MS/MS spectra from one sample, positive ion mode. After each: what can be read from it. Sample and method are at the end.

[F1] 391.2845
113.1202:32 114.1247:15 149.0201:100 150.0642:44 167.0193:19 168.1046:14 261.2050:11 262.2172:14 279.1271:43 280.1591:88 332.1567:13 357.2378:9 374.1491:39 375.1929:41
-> Ion formula C24H39O4+; adduct and structure open. A better scan would help confirm this. Much of the strong signal is not assigned to this ion. It comes off at 29.9 min.

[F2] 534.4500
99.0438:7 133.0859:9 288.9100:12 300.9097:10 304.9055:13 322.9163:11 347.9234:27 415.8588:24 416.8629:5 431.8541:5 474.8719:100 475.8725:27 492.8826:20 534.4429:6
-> Fragments with one fitting formula: 133.0859 C6H13O3+, 99.0438 C5H7O2+. No formula scored well. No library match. It comes off at 29.9 min.

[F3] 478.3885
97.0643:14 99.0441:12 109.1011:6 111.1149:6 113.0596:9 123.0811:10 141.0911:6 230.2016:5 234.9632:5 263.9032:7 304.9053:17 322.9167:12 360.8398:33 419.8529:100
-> Best ion formula, uncertain: C29H52NO4+. A better scan would help confirm this. It comes off at 30.0 min.

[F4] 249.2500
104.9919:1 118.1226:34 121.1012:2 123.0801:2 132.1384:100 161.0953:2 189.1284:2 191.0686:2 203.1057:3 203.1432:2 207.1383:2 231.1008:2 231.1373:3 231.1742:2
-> No formula scored well. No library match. It comes off at 30.1 min.

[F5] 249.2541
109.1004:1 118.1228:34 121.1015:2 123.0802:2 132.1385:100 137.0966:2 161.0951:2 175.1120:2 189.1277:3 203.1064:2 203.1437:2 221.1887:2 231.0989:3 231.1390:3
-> Fragments with one fitting formula: 132.1385 C7H18NO+, 118.1228 C6H16NO+. No formula scored well. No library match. It comes off at 30.2 min.

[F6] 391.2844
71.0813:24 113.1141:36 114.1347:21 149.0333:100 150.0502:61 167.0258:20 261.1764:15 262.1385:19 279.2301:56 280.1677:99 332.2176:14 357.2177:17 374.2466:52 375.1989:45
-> Ion formula C24H39O4+; adduct and structure open. A better scan would help confirm this. It comes off at 30.2 min.

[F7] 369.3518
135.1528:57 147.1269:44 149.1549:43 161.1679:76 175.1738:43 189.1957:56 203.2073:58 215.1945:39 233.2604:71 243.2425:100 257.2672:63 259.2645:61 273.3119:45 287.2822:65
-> Ion formula C27H45+; adduct and structure open. A better scan would help confirm this. Much of the strong signal is not assigned to this ion. It comes off at 30.3 min.

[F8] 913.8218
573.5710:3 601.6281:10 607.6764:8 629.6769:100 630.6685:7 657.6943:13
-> Ion formula C57H110NaO6+; adduct and structure open. A better scan would help confirm this. It comes off at 30.3 min.

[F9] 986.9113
263.2938:1 425.4592:2 601.5795:100[C40H75NO2+•] 603.6312:2 629.6418:2 659.6913:1 685.6932:2 687.7211:75 689.7193:75[C47H93O2+] 690.3241:2 715.7867:2 951.9988:7 969.9788:53 986.9041:15[C63H120NO6+ (precursor)]
-> Best ion formula, uncertain: C63H120NO6+. It comes off at 30.4 min.

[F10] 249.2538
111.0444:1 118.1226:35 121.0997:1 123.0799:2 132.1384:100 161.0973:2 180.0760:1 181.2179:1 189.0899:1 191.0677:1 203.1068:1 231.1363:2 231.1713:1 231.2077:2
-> Fragments with one fitting formula: 132.1384 C7H18NO+, 118.1226 C6H16NO+. No formula scored well. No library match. It comes off at 30.5 min.

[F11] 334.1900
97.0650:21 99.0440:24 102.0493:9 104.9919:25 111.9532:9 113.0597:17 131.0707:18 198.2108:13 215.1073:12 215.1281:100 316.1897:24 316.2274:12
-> Fragments with one fitting formula: 131.0707 C6H11O3+, 113.0597 C6H9O2+, 99.0440 C5H7O2+, 97.0650 C6H9O+. No formula scored well. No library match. It comes off at 30.5 min.

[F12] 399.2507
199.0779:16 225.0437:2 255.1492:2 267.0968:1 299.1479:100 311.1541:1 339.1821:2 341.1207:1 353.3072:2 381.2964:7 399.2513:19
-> Ion formula C18H40O7P+; adduct and structure open. A better scan would help confirm this. Much of the strong signal is not assigned to this ion. It comes off at 30.6 min.

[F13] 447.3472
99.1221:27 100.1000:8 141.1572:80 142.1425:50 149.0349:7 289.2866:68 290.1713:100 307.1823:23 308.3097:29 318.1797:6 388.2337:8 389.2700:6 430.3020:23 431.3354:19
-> Best ion formula, uncertain: C28H47O4+. A better scan would help confirm this. Much of the strong signal is not assigned to this ion. It comes off at 30.7 min.

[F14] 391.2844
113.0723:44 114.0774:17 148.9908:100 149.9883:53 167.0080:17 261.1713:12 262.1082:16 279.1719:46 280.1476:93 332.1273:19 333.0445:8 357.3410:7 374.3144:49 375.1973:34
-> Best ion formula, uncertain: C24H39O4+. A better scan would help confirm this. Much of the strong signal is not assigned to this ion. It comes off at 30.7 min.

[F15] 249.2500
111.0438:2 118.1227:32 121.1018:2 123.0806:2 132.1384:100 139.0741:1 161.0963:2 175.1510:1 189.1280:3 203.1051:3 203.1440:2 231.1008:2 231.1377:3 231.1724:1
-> No formula scored well. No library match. It comes off at 30.7 min.

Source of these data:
Species: Homo sapiens
Acquired on: LTQ Velos ETD
Preparation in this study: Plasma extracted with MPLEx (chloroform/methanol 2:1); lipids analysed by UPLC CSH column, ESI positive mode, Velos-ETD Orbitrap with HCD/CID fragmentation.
Method: LC-MS/MS lipidomics, positive mode
Material: blood plasma
Clinical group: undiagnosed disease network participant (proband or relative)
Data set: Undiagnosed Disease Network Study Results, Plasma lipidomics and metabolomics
